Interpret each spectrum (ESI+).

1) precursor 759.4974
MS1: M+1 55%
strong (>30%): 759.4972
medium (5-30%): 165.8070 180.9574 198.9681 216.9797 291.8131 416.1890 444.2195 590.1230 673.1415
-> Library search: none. Formula: undetermined. Retention 5.3 min. CE 35.

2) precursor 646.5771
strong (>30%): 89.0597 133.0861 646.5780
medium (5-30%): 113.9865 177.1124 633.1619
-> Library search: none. Formula: undetermined. Small ions: 89.0597 C4H9O2+. Often a marker: 89.0597 (polyethylene glycol unit); isomers are possible. The spectrum may be mixed. Retention 5.2 min. CE 35.

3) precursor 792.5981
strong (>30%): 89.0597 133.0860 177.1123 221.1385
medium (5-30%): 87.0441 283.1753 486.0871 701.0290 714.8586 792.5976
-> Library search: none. Formula: undetermined. Small ions: 89.0597 C4H9O2+, 87.0441 C4H7O2+. Often a marker: 89.0597 (polyethylene glycol unit); isomers are possible. Retention 5.1 min. CE 35.

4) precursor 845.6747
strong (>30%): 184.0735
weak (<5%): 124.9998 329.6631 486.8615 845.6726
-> Fragment formulas: 184.0735 C5H15NO4P+, 124.9998 C2H6O4P+. Likely formula C47H90NO8P ([M+NH4]+, ion C47H94N2O8P+). Retention 5.1 min. CE 35.

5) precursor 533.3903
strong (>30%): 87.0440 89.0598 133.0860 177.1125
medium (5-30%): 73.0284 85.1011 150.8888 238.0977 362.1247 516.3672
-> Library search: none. Candidate ion formulas, none certain: C26H53N4O7+ (56% of fragment height). Small ions: 89.0598 C4H9O2+, 87.0440 C4H7O2+, 85.1011 C6H13+, 73.0284 C3H5O2+. Often a marker: 89.0598 (polyethylene glycol unit); isomers are possible. Retention 5.2 min. CE 35.

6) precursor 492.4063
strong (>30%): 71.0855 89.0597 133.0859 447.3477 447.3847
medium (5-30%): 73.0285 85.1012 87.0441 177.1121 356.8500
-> Ion formula probably C30H54NO4+. This spectrum alone may not be enough to confirm it. The spectrum may be mixed. Retention 5.1 min. CE 35.

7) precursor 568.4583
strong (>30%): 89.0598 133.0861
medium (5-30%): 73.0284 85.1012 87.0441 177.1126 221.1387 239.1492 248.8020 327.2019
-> Ion formula probably C33H62NO6+. This spectrum alone may not be enough to confirm it. The spectrum may be mixed. Retention 5.3 min. CE 35.

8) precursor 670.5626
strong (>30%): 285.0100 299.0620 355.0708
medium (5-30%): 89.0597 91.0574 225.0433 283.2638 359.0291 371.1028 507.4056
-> Likely siloxane background ion. The spectrum may be mixed. Retention 5.3 min. CE 35.

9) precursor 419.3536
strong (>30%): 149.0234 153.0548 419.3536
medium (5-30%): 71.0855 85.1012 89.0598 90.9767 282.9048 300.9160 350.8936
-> Likely formula C27H46O3 ([M+H]+, ion C27H47O3+). A better scan would help confirm this. The spectrum may be mixed. Retention 5.3 min. CE 35.
Structure candidates for C27H46O3 [M+H]+, most likely first: 7% CCCCCCCCCCCCCCCCCCCCC1=CC(=O)C=C(OC)C1=O (in silico); 3% COc1c(O)cc(O)cc1CCC(C)CCCC(C)CCCC(C)CCC=C(C)C; 90% not listed

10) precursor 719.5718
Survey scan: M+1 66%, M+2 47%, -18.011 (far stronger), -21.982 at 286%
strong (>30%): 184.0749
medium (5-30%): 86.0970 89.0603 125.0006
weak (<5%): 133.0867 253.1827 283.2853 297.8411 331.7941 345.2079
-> Likely formula C39H79N2O7P ([M+H]+, ion C39H80N2O7P+). Retention 5.4 min. CE 35.

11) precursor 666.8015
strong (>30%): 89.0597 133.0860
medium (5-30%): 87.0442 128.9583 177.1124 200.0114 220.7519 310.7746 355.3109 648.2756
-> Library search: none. Formula: undetermined. Small ions: 89.0597 C4H9O2+, 87.0442 C4H7O2+. Often a marker: 89.0597 (polyethylene glycol unit); isomers are possible. Retention 5.4 min. CE 35.

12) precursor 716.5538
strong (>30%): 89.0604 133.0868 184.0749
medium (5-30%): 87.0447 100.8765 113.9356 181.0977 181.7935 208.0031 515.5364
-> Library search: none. Formula: undetermined. Small ions: 89.0604 C4H9O2+, 87.0447 C4H7O2+. Often a marker: 89.0604 (polyethylene glycol unit); isomers are possible. The spectrum may be mixed. Retention 5.1 min. CE 35.

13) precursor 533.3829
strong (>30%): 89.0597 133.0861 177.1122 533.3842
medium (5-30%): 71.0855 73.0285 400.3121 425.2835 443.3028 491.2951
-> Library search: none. Formula: undetermined. Small ions: 89.0597 C4H9O2+, 73.0285 C3H5O2+, 71.0855 C5H11+. Often a marker: 89.0597 (polyethylene glycol unit); isomers are possible. Retention 5.3 min. CE 35.

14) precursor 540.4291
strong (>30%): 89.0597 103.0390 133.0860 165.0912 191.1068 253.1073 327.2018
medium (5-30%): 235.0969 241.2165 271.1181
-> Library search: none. Formula: undetermined. Small ions: 103.0390 C4H7O3+, 89.0597 C4H9O2+. Often a marker: 89.0597 (polyethylene glycol unit); isomers are possible. The spectrum may be mixed. Retention 5.3 min. CE 35.

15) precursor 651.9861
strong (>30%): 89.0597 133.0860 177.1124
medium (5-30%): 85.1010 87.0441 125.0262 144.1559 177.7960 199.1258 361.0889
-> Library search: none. Formula: undetermined. Small ions: 89.0597 C4H9O2+, 87.0441 C4H7O2+, 85.1010 C6H13+. Often a marker: 89.0597 (polyethylene glycol unit); isomers are possible. The spectrum may be mixed. Retention 5.2 min. CE 35.

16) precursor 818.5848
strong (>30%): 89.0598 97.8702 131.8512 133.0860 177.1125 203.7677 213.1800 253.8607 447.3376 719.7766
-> Ion formula probably C40H84NO15+. This spectrum alone may not be enough to confirm it. Retention 5.2 min. CE 35.

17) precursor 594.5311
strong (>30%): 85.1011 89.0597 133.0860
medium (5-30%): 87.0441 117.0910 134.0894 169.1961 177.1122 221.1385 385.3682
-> Peaks explained: 117.0910 C6H13O2+, 87.0441 C4H7O2+, 85.1011 C6H13+. Likely formula C33H68O7 ([M+NH4]+, ion C33H72NO7+). Class: Organooxygen compounds. The spectrum may be mixed. Retention 5.3 min. CE 35.
Structure candidates for C33H68O7 [M+NH4]+, most likely first: 20% CCCCCCCCCCCCCCCCCCCCCOCCOCCOCCOCCOCCOCCO (in silico); 80% not listed

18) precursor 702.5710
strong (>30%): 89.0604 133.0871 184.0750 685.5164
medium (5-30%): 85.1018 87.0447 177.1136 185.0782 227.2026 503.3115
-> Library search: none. Formula: undetermined. Small ions: 87.0447 C4H7O2+, 85.1018 C6H13+. The spectrum may be mixed. Retention 5.3 min. CE 35.

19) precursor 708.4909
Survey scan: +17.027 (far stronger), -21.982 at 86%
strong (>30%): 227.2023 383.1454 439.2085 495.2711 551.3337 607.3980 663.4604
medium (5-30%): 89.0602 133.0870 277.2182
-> Ion formula probably C36H70NO12+. This spectrum alone may not be enough to confirm it. Retention 5.2 min. CE 35.

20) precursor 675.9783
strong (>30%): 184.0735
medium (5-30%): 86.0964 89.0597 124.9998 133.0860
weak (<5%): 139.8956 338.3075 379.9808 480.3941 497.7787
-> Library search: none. Formula: undetermined. Small ions: 89.0597 C4H9O2+, 86.0964 C5H12N+. Retention 5.2 min. CE 35.

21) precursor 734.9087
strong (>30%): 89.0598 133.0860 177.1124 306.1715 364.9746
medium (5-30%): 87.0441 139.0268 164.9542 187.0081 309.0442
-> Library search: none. Formula: undetermined. Small ions: 89.0598 C4H9O2+, 87.0441 C4H7O2+. Often a marker: 89.0598 (polyethylene glycol unit); isomers are possible. Retention 5.2 min. CE 35.

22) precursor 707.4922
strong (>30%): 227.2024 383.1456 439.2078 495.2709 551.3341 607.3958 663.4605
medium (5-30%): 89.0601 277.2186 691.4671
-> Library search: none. Formula: undetermined. Small ions: 89.0601 C4H9O2+. Often a marker: 89.0601 (polyethylene glycol unit); isomers are possible. Retention 5.1 min. CE 35.

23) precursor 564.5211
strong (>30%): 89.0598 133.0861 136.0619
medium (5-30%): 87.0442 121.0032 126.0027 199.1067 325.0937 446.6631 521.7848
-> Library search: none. Formula: undetermined. Small ions: 136.0619 C5H6N5+, 89.0598 C4H9O2+, 87.0442 C4H7O2+. Often a marker: 136.0619 (protonated adenine), 89.0598 (polyethylene glycol unit); isomers are possible. Retention 5.2 min. CE 35.

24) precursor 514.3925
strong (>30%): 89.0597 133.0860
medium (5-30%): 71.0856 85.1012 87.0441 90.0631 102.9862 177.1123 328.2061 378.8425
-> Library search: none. Formula: undetermined. Small ions: 89.0597 C4H9O2+, 87.0441 C4H7O2+, 85.1012 C6H13+, 71.0856 C5H11+. Often a marker: 89.0597 (polyethylene glycol unit); isomers are possible. The spectrum may be mixed. Retention 5.4 min. CE 35.

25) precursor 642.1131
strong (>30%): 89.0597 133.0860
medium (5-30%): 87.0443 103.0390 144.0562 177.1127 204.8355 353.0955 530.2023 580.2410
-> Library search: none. Formula: undetermined. Small ions: 103.0390 C4H7O3+, 89.0597 C4H9O2+, 87.0443 C4H7O2+. Often a marker: 89.0597 (polyethylene glycol unit); isomers are possible. The spectrum may be mixed. Retention 5.2 min. CE 35.

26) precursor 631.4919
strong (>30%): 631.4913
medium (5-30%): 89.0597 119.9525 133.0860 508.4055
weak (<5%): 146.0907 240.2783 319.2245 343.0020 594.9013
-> The ion is C37H68NaO6+. A better scan would help confirm this. Retention 5.4 min. CE 35.

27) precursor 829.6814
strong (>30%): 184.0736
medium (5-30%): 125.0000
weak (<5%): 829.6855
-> Assigned ions: 184.0736 C5H15NO4P+, 125.0000 C2H6O4P+. Probably SM 42:2;O3, C47H93N2O7P, as [M+H]+. Retention 5.3 min. CE 35.

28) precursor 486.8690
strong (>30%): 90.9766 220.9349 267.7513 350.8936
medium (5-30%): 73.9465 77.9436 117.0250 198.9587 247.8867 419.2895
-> Likely inorganic or metal-containing ion. Retention 5.2 min. CE 35.

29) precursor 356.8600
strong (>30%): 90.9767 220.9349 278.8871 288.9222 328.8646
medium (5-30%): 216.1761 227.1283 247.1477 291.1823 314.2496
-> Likely inorganic or metal-containing ion. The spectrum may be mixed. Retention 5.1 min. CE 35.

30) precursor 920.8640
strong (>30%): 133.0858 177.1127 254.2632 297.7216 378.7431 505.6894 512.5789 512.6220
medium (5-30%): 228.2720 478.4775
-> Ion formula probably C58H114NO6+. Retention 5.2 min. CE 35.

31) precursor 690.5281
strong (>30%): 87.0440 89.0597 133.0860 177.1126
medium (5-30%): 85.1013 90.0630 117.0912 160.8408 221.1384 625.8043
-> Ion formula probably C39H73NNaO7+. Another ion of the same compound would help confirm this. Retention 5.2 min. CE 35.

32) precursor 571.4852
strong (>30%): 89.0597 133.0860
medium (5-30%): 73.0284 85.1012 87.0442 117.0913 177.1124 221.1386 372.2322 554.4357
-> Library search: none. Formula: undetermined. Small ions: 117.0913 C6H13O2+, 89.0597 C4H9O2+, 87.0442 C4H7O2+, 85.1012 C6H13+, 73.0284 C3H5O2+. Often a marker: 89.0597 (polyethylene glycol unit); isomers are possible. Retention 5.2 min. CE 35.

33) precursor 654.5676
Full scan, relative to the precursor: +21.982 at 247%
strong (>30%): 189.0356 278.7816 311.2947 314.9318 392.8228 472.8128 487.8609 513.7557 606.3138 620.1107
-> The ion is C39H76NO6+. A better scan would help confirm this. Much of the strong signal is not assigned to this ion. Retention 5.1 min. CE 35.

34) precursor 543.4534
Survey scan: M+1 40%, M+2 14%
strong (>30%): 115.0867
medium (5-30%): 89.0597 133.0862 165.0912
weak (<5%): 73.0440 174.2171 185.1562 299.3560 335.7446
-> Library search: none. Candidate ion formulas, none certain: C34H59N2O3+ (67% of fragment height). Top candidate: [M+H]+ of C34H58N2O3. Under C34H59N2O3+: peaks explained: 165.0912 C10H13O2+, 115.0867 C5H11N2O+. Retention 5.3 min. CE 35.

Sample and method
Organism or sample type: Homo sapiens
Instrument: Obitrap ID-X Tribrid
Method: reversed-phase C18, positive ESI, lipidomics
Clinical group: deceased body donor
Decomposition stage: Fresh
Time: 2-10 days (fresh, pre-placement)
Material: tibial bone
Project: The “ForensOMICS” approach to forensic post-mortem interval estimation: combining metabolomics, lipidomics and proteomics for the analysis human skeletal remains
